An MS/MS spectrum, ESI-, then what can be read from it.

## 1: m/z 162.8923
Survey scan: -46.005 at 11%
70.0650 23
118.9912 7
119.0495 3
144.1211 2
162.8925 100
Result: Likely inorganic or metal-containing ion. This scan alone may not settle the call. Confidence 0.78. Elutes at 27.0 min. Energy setting: 21.5.

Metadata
Sample origin: Solanum lycopersicum
Instrument: Thermo Q Exactive Plus Orbitrap
Extract: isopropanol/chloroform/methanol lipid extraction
Material: roots
Method: C30 reversed phase, negative mode
Treatment: hypoxia (48 h waterlogging)
Strain: Moneymaker
Data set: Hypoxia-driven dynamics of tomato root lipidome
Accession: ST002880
